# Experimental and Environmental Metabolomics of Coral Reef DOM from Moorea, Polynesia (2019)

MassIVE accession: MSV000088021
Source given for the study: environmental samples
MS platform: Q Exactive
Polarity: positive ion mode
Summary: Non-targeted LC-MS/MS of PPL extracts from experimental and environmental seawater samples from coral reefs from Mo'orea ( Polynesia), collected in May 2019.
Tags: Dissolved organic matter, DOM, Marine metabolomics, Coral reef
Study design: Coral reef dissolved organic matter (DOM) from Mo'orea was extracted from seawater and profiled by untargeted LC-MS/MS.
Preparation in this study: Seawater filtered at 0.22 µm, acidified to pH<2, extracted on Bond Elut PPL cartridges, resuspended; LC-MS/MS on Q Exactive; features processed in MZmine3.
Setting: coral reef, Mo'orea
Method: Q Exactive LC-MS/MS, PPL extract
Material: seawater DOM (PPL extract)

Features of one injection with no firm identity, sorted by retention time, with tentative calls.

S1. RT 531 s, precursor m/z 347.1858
347.1854:100[C20H27O5+ (precursor)] 315.2433:79 329.1750:47[C20H25O4+ (loss of H2O)] 95.0856:39[C7H11+] 283.2178:34 121.1014:33[C9H13+] 119.0857:33[C9H11+] 107.0856:33[C8H11+] 145.1014:32[C11H13+] 287.1646:32[C18H23O3+ (loss of C2H4O2)]
Call: The ion is C20H27O5+.

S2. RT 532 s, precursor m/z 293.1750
261.1966:100 159.1171:81[C12H15+] 133.1014:60[C10H13+] 293.1754:56[C17H25O4+ (precursor)] 275.1655:43 95.0857:35[C7H11+] 119.0857:33[C9H11+] 99.0442:32[C5H7O2+] 145.1013:30[C11H13+] 275.2012:30
Call: The ion is C17H25O4+.

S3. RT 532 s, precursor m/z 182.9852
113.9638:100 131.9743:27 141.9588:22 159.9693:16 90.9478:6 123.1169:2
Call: Likely inorganic or metal-containing ion.

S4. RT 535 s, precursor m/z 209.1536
209.1538:100[C13H21O2+ (precursor)] 149.0600:17 153.0911:15[C9H13O2+ (loss of C4H8)] 191.1433:11[C13H19O+ (loss of H2O)] 93.0700:10[C7H9+] 133.1013:10[C10H13+ (loss of C3H8O2)] 107.0857:10[C8H11+] 149.1329:9[C11H17+ (loss of C2H4O2)] 151.1118:8[C10H15O+ (loss of C3H6O)] 149.0961:8[C10H13O+ (loss of C3H8O)]
Call: Likely formula C13H20O2 ([M+H]+, ion C13H21O2+).
Structure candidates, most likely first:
- CC(=O)C=CC12OC1(C)CCCC2(C)C as [M+H]+ 0.16
- hydroxy-beta-ionone, CC(=O)C=CC1=C(C)CC(O)CC1(C)C as [M+H]+ 0.05
- 9-Epiblumenol B, CC1=CC(=O)CC(C)(C)C1(O)CCC(C)O as [M+H-H2O]+ 0.03
- something else 0.76

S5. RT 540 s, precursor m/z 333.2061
315.1971:100 333.2075:97[C20H29O4+ (precursor)] 95.0856:40[C7H11+] 107.0856:39[C8H11+] 159.1170:38[C12H15+] 145.1014:35[C11H13+] 213.1279:34[C15H17O+] 171.1168:33[C13H15+] 93.0699:33[C7H9+] 315.1605:32
Call: The ion is C20H29O4+.

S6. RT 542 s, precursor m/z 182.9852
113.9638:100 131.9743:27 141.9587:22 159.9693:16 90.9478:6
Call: Likely inorganic or metal-containing ion.

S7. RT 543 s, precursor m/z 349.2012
317.2590:100 349.2003:39[C20H29O5+ (precursor)] 331.1902:31[C20H27O4+ (loss of H2O)] 107.0855:19[C8H11+] 285.1849:18[C19H25O2+ (loss of CH2O2 + H2O)] 313.1801:18[C20H25O3+ (loss of 2 H2O)] 257.1538:18[C17H21O2+ (loss of C3H8O3)] 81.0701:16[C6H9+] 119.0856:16[C9H11+] 121.1011:15[C9H13+]
Call: Likely formula C20H28O5 ([M+H]+, ion C20H29O5+).

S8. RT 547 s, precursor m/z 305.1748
305.1747:100[C18H25O4+ (precursor)] 205.1345:99 287.1649:57[C18H23O3+ (loss of H2O)] 287.2014:45 259.1698:40[C17H23O2+ (loss of CH2O2)] 107.0856:39[C8H11+] 199.1696:38 145.1013:38[C11H13+] 159.1171:35[C12H15+] 245.1544:33[C16H21O2+ (loss of C2H4O2)]
Call: The ion is C18H25O4+.
Structure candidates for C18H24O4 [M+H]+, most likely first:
- C=C1CCC(C2CC(=O)OC2=O)C(=O)CCC2C1CC2(C)C 0.13
- something else 0.87

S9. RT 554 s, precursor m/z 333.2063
333.2073:100[C20H29O4+ (precursor)] 315.1968:50 95.0856:36[C7H11+] 161.0963:32[C11H13O+] 297.1861:29[C20H25O2+ (loss of 2 H2O)] 107.0857:28[C8H11+] 119.0857:28[C9H11+] 109.1013:26[C8H13+] 145.1012:25[C11H13+] 121.1013:23[C9H13+]
Call: The ion is C20H29O4+.

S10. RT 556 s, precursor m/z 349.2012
221.1151:100 85.0650:92[C5H9O+] 349.2016:59[C20H29O5+ (precursor)] 331.1908:51[C20H27O4+ (loss of H2O)] 107.0856:47[C8H11+] 119.0854:46[C9H11+] 121.1013:40[C9H13+] 285.1854:39[C19H25O2+ (loss of CH2O2 + H2O)] 272.1731:35 95.0856:35[C7H11+]
Call: Likely formula C20H28O5 ([M+H]+, ion C20H29O5+).

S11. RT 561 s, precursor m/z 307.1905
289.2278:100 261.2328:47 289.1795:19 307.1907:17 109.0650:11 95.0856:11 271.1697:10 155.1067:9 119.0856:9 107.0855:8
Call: The ion is C18H27O4+. Some main peaks are unassigned, so the spectrum may be mixed.

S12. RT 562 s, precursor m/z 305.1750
305.1745:100[C18H25O4+ (precursor)] 199.1693:69 287.1644:62[C18H23O3+ (loss of H2O)] 101.0599:60[C5H9O2+] 269.1902:49 287.2008:47 245.1541:41[C16H21O2+ (loss of C2H4O2)] 227.1433:41[C16H19O+ (loss of C2H6O3)] 109.0649:38[C7H9O+] 157.1014:37[C12H13+]
Call: The ion is C18H25O4+.

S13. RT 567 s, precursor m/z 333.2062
98.9843:100 333.2062:34[C20H29O4+ (precursor)] 315.1961:20[C20H27O3+ (loss of H2O)] 315.1594:16 176.9893:15 107.0856:14[C8H11+] 95.0856:13[C7H11+] 297.1856:12[C20H25O2+ (loss of 2 H2O)] 145.1014:12[C11H13+] 213.1277:12[C15H17O+]
Call: The ion is C20H29O4+.

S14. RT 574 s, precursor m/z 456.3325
170.1177:100[C9H16NO2+] 140.1070:45[C8H14NO+] 155.1068:39[C9H15O2+] 158.1177:38[C8H16NO2+] 114.1278:31[C7H16N+] 251.2010:20[C16H27O2+] 438.3224:16[C25H44NO5+ (loss of H2O)] 107.0855:15[C8H11+] 95.0856:14[C7H11+] 135.0807:11[C9H11O+]
Call: The ion is C25H46NO6+. A better scan would help confirm this.

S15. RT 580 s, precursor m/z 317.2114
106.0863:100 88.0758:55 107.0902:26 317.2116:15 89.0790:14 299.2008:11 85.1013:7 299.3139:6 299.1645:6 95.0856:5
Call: The ion is C20H29O3+.

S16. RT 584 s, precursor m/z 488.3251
391.3421:100[C22H47O5+ (loss of H3NO3S)] 89.0598:89[C4H9O2+] 195.1228:41[C8H19O5+] 133.0860:41[C6H13O3+] 85.1013:14[C6H13+] 177.1126:10[C8H17O4+] 109.1013:7[C8H13+] 151.0967:7[C6H15O4+] 107.0704:6[C4H11O3+] 285.2790:4[C18H37O2+]
Call: [M+NH4]+ of C22H46O8S; a weak lead is CCCCCCCCCCCCCCOCCOCCOCCOCCOS(=O)(=O)O or something close to it.
Structure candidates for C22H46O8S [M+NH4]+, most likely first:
- CCCCCCCCCCCCCCOCCOCCOCCOCCOS(=O)(=O)O 0.37
- something else 0.63

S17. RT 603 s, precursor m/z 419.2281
115.0755:100[C6H11O2+] 129.0183:46[C5H5O4+] 157.0133:24[C6H5O5+] 185.0811:17[C9H13O4+] 139.0027:12 278.1470:8 250.1518:5 217.0346:4[C8H9O7+] 370.1941:4 107.0856:3
Call: [M+H]+ of C20H34O9; a weak lead is CCCCOC(=O)COC(=O)CC(O)(CC(=O)OCCCC)C(=O)OCCCC or something close to it. Likely class: Carboxylic acids and derivatives.

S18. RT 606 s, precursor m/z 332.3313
332.3315:100[C23H42N+ (precursor)] 119.0856:61[C9H11+] 91.0543:36[C7H7+] 205.1589:32 187.1482:30 237.1851:28 136.1122:23[C9H14N+] 95.0856:9[C7H11+] 212.2374:8[C14H30N+] 121.1012:8[C9H13+]
Call: Ion formula probably C23H42N+.

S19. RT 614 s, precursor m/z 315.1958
315.1958:100[C20H27O3+ (precursor)] 187.1119:80[C13H15O+] 297.1854:31[C20H25O2+ (loss of H2O)] 269.1913:17 95.0857:14[C7H11+] 199.1120:13[C14H15O+] 109.1013:13[C8H13+] 81.0701:13[C6H9+] 213.1277:12[C15H17O+] 107.0856:11[C8H11+]
Call: [M+H]+ of C20H26O3; a weak lead is CC(C)c1ccc2c(c1)C(=O)CC1C(C)(C(=O)O)CCCC21C or something close to it. Likely class: Prenol lipids.
Structure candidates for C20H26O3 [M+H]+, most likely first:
- CC(C)c1ccc2c(c1)C(=O)CC1C(C)(C(=O)O)CCCC21C 0.46
- CC(C)c1ccc2c(c1)C(=O)CC1C(C)(OC=O)CCCC21C 0.08
- 12-Oxograndiflorenic acid, C=C1CC23CCC4C(C)(C(=O)O)CCCC4(C)C2=CC(=O)C1C3 0.06
- CC(C)c1ccc2c(c1)CC(=O)C1C(C)(C(=O)O)CCCC21C 0.05
- CC(C)c1ccc2c(c1)C(=O)CC1(C)C(C(=O)O)CCCC21C 0.04
- something else 0.31

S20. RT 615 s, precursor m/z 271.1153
271.1150:100[C11H20NaO6+ (precursor)] 254.1126:92 253.1589:26 225.0734:22[C9H14NaO5+ (loss of C2H6O)] 211.1484:16 239.1080:13 211.0576:12[C8H12NaO5+ (loss of C3H8O)] 212.0654:10 225.1642:9 229.1588:8
Call: Ion formula probably C11H20NaO6+. This spectrum alone may not be enough to confirm it.

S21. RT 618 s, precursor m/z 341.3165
279.2324:100 296.2595:95[C18H34NO2+ (loss of C2H7N)] 95.0856:45[C7H11+] 109.1013:44[C8H13+] 81.0701:40[C6H9+] 323.2013:36 135.1169:28[C10H15+] 121.1013:28[C9H13+] 127.1118:28[C8H15O+] 261.2216:26
Call: Ion formula probably C20H41N2O2+. Another ion of the same compound would help confirm this.

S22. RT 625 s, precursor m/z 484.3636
89.0597:100 133.0859:67 327.2014:22 85.1013:16[C6H13+] 177.1122:16 467.3580:8 172.1332:4 239.1489:4 156.1020:4 283.1752:3
Call: The ion is C27H50NO6+. A better scan would help confirm this.

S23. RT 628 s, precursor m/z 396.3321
89.0598:100[C4H9O2+] 133.0860:58[C6H13O3+] 379.3057:32[C20H43O6+ (loss of NH3)] 239.1491:29[C10H23O6+] 85.1013:22[C6H13+] 177.1123:10[C8H17O4+] 229.2164:7 151.0967:4[C6H15O4+] 195.1227:3 273.2426:3
Call: [M+NH4]+ of C20H42O6; a weak lead is 2-[2-[2-[2-(2-decoxyethoxy)ethoxy]ethoxy]ethoxy]ethanol, CCCCCCCCCCOCCOCCOCCOCCOCCO or something close to it.
Structure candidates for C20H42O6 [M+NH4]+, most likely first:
- 2-[2-[2-[2-(2-decoxyethoxy)ethoxy]ethoxy]ethoxy]ethanol, CCCCCCCCCCOCCOCCOCCOCCOCCO 0.51
- CCCCC(C)CCCCOCCOCCOCCOCCOCCO 0.06
- CCCCCCC(C)CCOCCOCCOCCOCCOCCO 0.05
- CC(C)CCCCCCCOCCOCCOCCOCCOCCO 0.04
- CCCCCC(C)CCCOCCOCCOCCOCCOCCO 0.04
- something else 0.30

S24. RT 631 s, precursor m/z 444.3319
315.1804:100[C16H27O6+ from *c1ccc(OCCOCCOCCOCCOCCO)cc1] 121.0648:69[C8H9O+] 89.0598:67 133.0859:53 165.0911:46[C10H13O2+] 427.3056:27[C24H43O6+ (loss of NH3)] 209.1173:19[C12H17O3+] 277.2164:18 233.1901:17[C16H25O+ from *CCOc1ccc(C(C)(C)CC(C)(C)C)cc1] 147.0804:11[C10H11O+]
Call: Likely CC(C)(C)CC(C)(C)c1ccc(OCCOCCOCCOCCOCCO)cc1 (C24H42O6, [M+NH4]+). Likely class: Benzene and substituted derivatives.
Structure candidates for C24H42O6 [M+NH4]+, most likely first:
- CC(C)(C)CC(C)(C)c1ccc(OCCOCCOCCOCCOCCO)cc1 0.77
- something else 0.23

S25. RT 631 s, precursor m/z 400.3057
271.1541:100[C14H23O5+ from *c1ccc(OCCOCCOCCOCCO)cc1] 121.0648:60[C8H9O+] 165.0910:40[C10H13O2+] 89.0597:39 133.0859:21 209.1173:11[C12H17O3+] 383.2793:9[C22H39O5+ (loss of NH3)] 93.0699:7[C7H9+] 147.0804:6[C10H11O+] 233.1900:5
Call: Likely Triton X-45(n=4), CC(C)(C)CC(C)(C)c1ccc(OCCOCCOCCOCCO)cc1 (C22H38O5, [M+NH4]+).
Structure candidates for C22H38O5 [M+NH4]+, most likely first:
- Triton X-45(n=4), CC(C)(C)CC(C)(C)c1ccc(OCCOCCOCCOCCO)cc1 0.79
- something else 0.21

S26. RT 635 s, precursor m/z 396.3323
89.0598:100[C4H9O2+] 133.0860:67[C6H13O3+] 239.1491:41[C10H23O6+] 379.3059:26[C20H43O6+ (loss of NH3)] 85.1013:20[C6H13+] 177.1124:11[C8H17O4+] 151.0968:5[C6H15O4+] 195.1229:4[C8H19O5+] 229.2164:4 83.0857:2
Call: [M+NH4]+ of C20H42O6; a weak lead is 2-[2-[2-[2-(2-decoxyethoxy)ethoxy]ethoxy]ethoxy]ethanol, CCCCCCCCCCOCCOCCOCCOCCOCCO or something close to it. Likely class: Organooxygen compounds.
Structure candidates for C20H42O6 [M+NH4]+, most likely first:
- 2-[2-[2-[2-(2-decoxyethoxy)ethoxy]ethoxy]ethoxy]ethanol, CCCCCCCCCCOCCOCCOCCOCCOCCO 0.50
- CCCCC(C)CCCCOCCOCCOCCOCCOCCO 0.06
- CCCCCCC(C)CCOCCOCCOCCOCCOCCO 0.05
- CC(C)CCCCCCCOCCOCCOCCOCCOCCO 0.04
- CCCCCC(C)CCCOCCOCCOCCOCCOCCO 0.04
- something else 0.31

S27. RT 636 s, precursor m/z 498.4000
89.0598:100[C4H9O2+] 85.1013:55[C6H13+] 133.0859:23[C6H13O3+] 229.2163:21[C14H29O2+] 117.0910:12[C6H13O2+] 273.2425:12[C16H33O3+] 177.1122:10[C8H17O4+] 87.0442:8[C4H7O2+] 83.0857:7[C6H11+] 141.1638:7[C10H21+]
Call: [M+NH4]+ of C25H52O8; a weak lead is CCCCCCCCCCCOCCOCCOCCOCCOCCOCCOCCO or something close to it. Likely class: Organooxygen compounds.

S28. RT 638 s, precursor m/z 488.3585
89.0598:100 121.0649:70[C8H9O+] 359.2067:63[C18H31O7+] 133.0860:63 165.0911:46[C10H13O2+] 277.2167:37 471.3332:36[C26H47O7+ (loss of NH3)] 331.1306:35 387.1937:31 233.1903:26[C16H25O+]
Call: [M+NH4]+ of C26H46O7; best candidate, uncertain: CC(C)(C)CC(C)(C)c1ccc(OCCOCCOCCOCCOCCOCCO)cc1. Likely class: Benzene and substituted derivatives.
Structure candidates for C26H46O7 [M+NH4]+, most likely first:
- CC(C)(C)CC(C)(C)c1ccc(OCCOCCOCCOCCOCCOCCO)cc1 0.51
- something else 0.49

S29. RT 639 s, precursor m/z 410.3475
89.0598:100 85.1013:38[C6H13+] 229.2163:20 393.3212:14[C21H45O6+ (loss of NH3)] 131.1067:10[C7H15O2+] 177.1122:9 133.0859:9 87.0442:6[C4H7O2+] 83.0857:6[C6H11+] 147.1016:4
Call: [M+NH4]+ of C21H44O6; a weak lead is 2-[2-[2-[2-(2-undecoxyethoxy)ethoxy]ethoxy]ethoxy]ethanol, CCCCCCCCCCCOCCOCCOCCOCCOCCO or something close to it.

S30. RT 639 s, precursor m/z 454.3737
89.0598:100[C4H9O2+] 85.1013:38[C6H13+] 229.2164:22[C14H29O2+] 133.0860:18[C6H13O3+] 131.1067:17[C7H15O2+] 437.3477:9[C23H49O7+ (loss of NH3)] 87.0442:7[C4H7O2+] 273.2426:5 287.2584:5 83.0857:5[C6H11+]
Call: [M+NH4]+ of C23H48O7; a weak lead is CCCCCCCCCCCOCCOCCOCCOCCOCCOCCO or something close to it. Likely class: Organooxygen compounds.

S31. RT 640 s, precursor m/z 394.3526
349.2953:100[C19H41O5+ (loss of C2H7N)] 89.0598:83 85.1013:83[C6H13+] 133.0860:31 273.2426:27 394.3521:24[C21H48NO5+ (precursor)] 141.1638:16[C10H21+] 185.1902:14[C12H25O+] 99.1169:12[C7H15+] 229.2164:11
Call: Likely formula C21H44O5 ([M+NH4]+, ion C21H48NO5+). A better scan would help confirm this.

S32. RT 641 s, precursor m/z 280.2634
150.0269:100 95.0856:97[C7H11+] 149.0235:95 81.0701:82[C6H9+] 109.1013:62[C8H13+] 263.2372:61[C18H31O+ (loss of NH3)] 245.2267:60[C18H29+ (loss of H2O + NH3)] 83.0857:46[C6H11+] 280.2636:40[C18H34NO+ (precursor)] 133.1013:34[C10H13+]
Call: The ion is C18H34NO+. Likely class: Fatty Acyls.

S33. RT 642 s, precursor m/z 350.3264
89.0598:100 85.1014:43[C6H13+] 90.0631:20 86.1047:16 305.2693:10[C17H37O4+ (loss of C2H7N)] 131.1068:9[C7H15O2+] 87.0443:8[C4H7O2+] 103.0753:7[C5H11O2+] 87.0806:7[C5H11O+] 229.2165:6
Call: Likely formula C19H40O4 ([M+NH4]+, ion C19H44NO4+).

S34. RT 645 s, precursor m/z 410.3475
89.0598:100 85.1014:59[C6H13+] 133.0860:36 393.3216:23[C21H45O6+ (loss of NH3)] 177.1123:15 195.1228:11[C8H19O5+] 239.1492:11[C10H23O6+] 229.2165:7 243.2319:6 99.1169:5[C7H15+]
Call: [M+NH4]+ of C21H44O6; a weak lead is 2-[2-[2-[2-(2-undecoxyethoxy)ethoxy]ethoxy]ethoxy]ethanol, CCCCCCCCCCCOCCOCCOCCOCCOCCO or something close to it.
